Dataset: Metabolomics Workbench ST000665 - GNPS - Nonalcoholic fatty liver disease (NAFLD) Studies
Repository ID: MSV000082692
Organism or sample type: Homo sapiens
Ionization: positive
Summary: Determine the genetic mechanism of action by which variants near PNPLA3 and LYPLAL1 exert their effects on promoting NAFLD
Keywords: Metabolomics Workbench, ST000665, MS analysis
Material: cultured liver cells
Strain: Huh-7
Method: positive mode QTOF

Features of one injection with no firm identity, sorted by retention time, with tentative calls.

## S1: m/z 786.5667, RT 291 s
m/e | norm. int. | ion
100.1136 | 1 | 
184.0726 | 23 | C5H15NO4P+
339.2879 | 1 | 
597.4836 | 12 | C32H70O7P+
601.5146 | 1 | 
627.5063 | 5 | 
645.5258 | 2 | 
727.4315 | 1 | 
768.5509 | 69 | C43H79NO8P+
769.4971 | 1 | 
774.6157 | 1 | 
784.0466 | 1 | 
786.5668 | 100 | C43H81NO9P+ precursor
Annotation: Ion formula probably C43H81NO9P+.

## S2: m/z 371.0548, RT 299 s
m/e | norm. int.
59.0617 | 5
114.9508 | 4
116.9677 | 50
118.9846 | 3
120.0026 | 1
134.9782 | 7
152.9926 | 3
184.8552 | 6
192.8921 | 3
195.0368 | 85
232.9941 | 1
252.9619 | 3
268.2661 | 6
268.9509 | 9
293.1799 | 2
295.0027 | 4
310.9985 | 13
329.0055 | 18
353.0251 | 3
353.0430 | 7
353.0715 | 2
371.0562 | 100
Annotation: Likely metal adduct ion.

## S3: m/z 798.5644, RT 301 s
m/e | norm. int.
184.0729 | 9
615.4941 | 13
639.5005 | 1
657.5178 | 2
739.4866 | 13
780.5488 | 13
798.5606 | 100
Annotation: Ion formula probably C44H81NO9P+.

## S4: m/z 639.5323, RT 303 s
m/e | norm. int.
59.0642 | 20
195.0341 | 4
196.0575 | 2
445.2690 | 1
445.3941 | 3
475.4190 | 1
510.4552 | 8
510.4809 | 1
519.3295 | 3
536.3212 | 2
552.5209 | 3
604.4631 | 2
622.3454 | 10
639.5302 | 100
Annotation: The ion is C37H71N2O6+. Another ion of the same compound would help confirm this.

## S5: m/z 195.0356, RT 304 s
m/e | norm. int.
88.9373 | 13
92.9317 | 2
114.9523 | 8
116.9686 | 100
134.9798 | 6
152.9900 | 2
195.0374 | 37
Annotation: Likely inorganic or metal-containing ion.

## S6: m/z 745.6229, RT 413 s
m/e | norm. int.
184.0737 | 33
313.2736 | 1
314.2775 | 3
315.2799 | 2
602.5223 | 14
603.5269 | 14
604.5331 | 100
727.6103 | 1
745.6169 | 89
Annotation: Candidate ion formulas, none certain: C42H86N2O6P+, score 0.57. If right, neutral C42H85N2O6P, [M+H]+. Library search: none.

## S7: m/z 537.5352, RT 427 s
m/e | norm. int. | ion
253.2637 | 2 | 
254.2482 | 6 | C16H32NO+
271.2755 | 2 | 
281.2958 | 28 | C18H37N2+
282.2802 | 76 | C18H36NO+
299.3066 | 27 | C18H39N2O+
309.3263 | 2 | 
310.3096 | 8 | C20H40NO+
327.3370 | 2 | 
519.5239 | 2 | 
535.8187 | 1 | 
537.5359 | 100 | C34H69N2O2+ precursor
Annotation: Tentatively N-[2-(hexadecanoylamino)ethyl]hexadecanamide, CCCCCCCCCCCCCCCC(=O)NCCNC(=O)CCCCCCCCCCCCCCC or a related isomer (C34H68N2O2, [M+H]+).
Chance of each structure for C34H68N2O2 [M+H]+: N-[2-(hexadecanoylamino)ethyl]hexadecanamide, CCCCCCCCCCCCCCCC(=O)NCCNC(=O)CCCCCCCCCCCCCCC 0.57; CCCCCCCCCCCCCCCCCC(=O)NCCNC(=O)CCCCCCCCCCCCC (in silico) 0.04; not listed 0.39

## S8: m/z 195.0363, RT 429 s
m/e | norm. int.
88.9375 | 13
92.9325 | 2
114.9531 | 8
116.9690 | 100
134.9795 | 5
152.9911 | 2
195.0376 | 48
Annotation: Likely inorganic or metal-containing ion.

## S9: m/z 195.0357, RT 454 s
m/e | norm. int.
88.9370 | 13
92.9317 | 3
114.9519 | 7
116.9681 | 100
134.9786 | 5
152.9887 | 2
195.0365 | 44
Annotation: Likely inorganic or metal-containing ion.

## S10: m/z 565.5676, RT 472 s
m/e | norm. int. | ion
281.2971 | 21 | C18H37N2+
282.2811 | 49 | C18H36NO+
299.3080 | 19 | C18H39N2O+
309.3281 | 22 | C20H41N2+
310.3124 | 53 | C20H40NO+
327.3389 | 22 | C20H43N2O+
547.5583 | 3 | C36H71N2O+
563.7582 | 1 | 
565.5687 | 100 | C36H73N2O2+ precursor
Annotation: Likely N-[2-(hexadecanoylamino)ethyl]octadecanamide, CCCCCCCCCCCCCCCCCC(=O)NCCNC(=O)CCCCCCCCCCCCCCC or a close isomer (C36H72N2O2, [M+H]+). Class: Fatty Acyls.
Chance of each structure for C36H72N2O2 [M+H]+: N-[2-(hexadecanoylamino)ethyl]octadecanamide, CCCCCCCCCCCCCCCCCC(=O)NCCNC(=O)CCCCCCCCCCCCCCC 0.73; not listed 0.27

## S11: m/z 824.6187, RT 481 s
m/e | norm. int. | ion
184.0729 | 29 | C5H15NO4P+
278.2842 | 3 | 
395.3524 | 7 | C25H47O3+
397.3672 | 1 | 
626.6254 | 1 | 
641.6074 | 3 | 
644.6314 | 8 | 
662.6396 | 2 | 
683.5936 | 100 | 
765.5340 | 1 | 
765.5883 | 3 | 
806.6765 | 12 | 
821.9981 | 1 | 
Annotation: Ion formula probably C47H87NO8P+.

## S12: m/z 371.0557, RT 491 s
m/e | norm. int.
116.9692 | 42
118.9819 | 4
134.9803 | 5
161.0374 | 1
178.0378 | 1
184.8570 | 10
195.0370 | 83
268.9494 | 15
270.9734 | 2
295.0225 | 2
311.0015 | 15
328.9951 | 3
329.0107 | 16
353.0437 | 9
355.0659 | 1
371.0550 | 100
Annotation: Likely metal adduct ion.

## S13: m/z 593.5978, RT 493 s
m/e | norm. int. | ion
281.2977 | 1 | 
282.2802 | 2 | 
309.3274 | 46 | C20H41N2+
310.3117 | 68 | C20H40NO+
327.3382 | 44 | C20H43N2O+
337.3582 | 1 | 
338.3415 | 2 | 
355.3705 | 1 | 
575.5891 | 4 | C38H75N2O+
591.6995 | 2 | 
593.5963 | 100 | C38H77N2O2+ precursor
Annotation: Likely CCCCCCCCCCCCCCCCCC(=O)NCCNC(=O)CCCCCCCCCCCCCCCCC or a close isomer (C38H76N2O2, [M+H]+).
Chance of each structure for C38H76N2O2 [M+H]+: CCCCCCCCCCCCCCCCCC(=O)NCCNC(=O)CCCCCCCCCCCCCCCCC 0.74; not listed 0.26

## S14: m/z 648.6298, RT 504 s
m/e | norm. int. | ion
252.2678 | 2 | 
264.2689 | 17 | C18H34N+
278.2847 | 3 | 
282.2797 | 7 | C18H36NO+
290.2571 | 1 | 
300.2908 | 2 | 
341.3047 | 2 | 
342.3126 | 2 | 
600.6072 | 1 | 
612.6083 | 8 | C42H78NO+
630.6179 | 100 | C42H80NO2+
648.6289 | 76 | C42H82NO3+ precursor
Annotation: A weak lead: Cer 42:2;O2, C42H81NO3, [M+H]+.

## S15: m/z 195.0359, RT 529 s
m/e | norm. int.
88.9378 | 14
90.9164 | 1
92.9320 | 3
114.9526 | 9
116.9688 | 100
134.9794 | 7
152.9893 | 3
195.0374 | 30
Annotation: Likely inorganic or metal-containing ion.

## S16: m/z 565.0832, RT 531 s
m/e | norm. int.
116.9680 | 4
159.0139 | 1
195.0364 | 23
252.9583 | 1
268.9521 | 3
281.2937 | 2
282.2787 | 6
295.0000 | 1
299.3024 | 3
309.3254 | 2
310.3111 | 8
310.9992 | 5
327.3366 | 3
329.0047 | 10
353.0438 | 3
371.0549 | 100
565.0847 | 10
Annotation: Candidate ion formulas, none certain: C16H27N2O16P2+, score 0.15. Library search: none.

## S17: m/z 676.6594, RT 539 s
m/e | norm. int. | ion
252.2693 | 2 | 
264.2697 | 18 | C18H34N+
278.2862 | 1 | 
280.3022 | 2 | 
282.2797 | 3 | 
290.2862 | 11 | C20H36N+
292.3019 | 19 | C20H38N+
308.2970 | 2 | 
310.3123 | 3 | 
628.6407 | 4 | 
640.6401 | 14 | C44H82NO+
658.6520 | 100 | C44H84NO2+
672.6266 | 1 | 
676.6614 | 26 | C44H86NO3+ precursor
Annotation: A weak lead: Cer 44:2;O2, C44H85NO3, [M+H]+.

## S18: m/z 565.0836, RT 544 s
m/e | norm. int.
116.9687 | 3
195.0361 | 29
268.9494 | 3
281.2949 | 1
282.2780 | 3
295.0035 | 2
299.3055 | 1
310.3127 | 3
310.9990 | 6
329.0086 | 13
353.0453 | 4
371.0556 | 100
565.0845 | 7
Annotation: Candidate ion formulas, none certain: C16H27N2O16P2+, score 0.16. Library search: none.

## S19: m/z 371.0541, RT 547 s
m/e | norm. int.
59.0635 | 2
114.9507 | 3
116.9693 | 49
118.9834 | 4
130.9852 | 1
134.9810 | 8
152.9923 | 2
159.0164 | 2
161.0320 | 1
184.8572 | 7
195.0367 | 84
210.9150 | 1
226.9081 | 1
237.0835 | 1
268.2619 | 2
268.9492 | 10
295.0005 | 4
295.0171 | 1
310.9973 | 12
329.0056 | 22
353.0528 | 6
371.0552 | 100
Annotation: Likely metal adduct ion.

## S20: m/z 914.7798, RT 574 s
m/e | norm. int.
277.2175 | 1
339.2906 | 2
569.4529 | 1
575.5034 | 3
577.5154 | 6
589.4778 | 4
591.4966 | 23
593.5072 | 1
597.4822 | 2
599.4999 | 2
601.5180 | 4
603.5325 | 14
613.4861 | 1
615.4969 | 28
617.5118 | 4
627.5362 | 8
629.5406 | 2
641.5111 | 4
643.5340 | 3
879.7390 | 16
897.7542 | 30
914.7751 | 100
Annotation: Neutral losses: NH3 to 897.7542. Formula: undetermined. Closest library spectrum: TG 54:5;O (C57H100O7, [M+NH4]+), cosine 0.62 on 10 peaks; too weak to name it. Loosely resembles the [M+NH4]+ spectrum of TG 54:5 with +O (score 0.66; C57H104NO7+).

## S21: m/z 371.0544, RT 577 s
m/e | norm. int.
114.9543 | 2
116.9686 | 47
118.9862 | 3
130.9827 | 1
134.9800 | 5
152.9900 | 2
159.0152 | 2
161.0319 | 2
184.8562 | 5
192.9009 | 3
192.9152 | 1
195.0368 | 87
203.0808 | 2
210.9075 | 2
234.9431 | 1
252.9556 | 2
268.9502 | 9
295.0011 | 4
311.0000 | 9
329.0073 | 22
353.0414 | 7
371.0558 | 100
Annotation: Likely metal adduct ion.

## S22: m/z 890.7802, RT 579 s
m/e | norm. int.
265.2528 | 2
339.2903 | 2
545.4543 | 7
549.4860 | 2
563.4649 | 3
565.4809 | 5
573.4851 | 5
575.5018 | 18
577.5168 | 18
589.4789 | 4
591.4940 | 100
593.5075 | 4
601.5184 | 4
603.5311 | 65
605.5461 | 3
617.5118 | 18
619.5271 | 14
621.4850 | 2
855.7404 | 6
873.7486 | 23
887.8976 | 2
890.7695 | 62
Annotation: The ion is C55H104NO7+. A better scan would help confirm this.
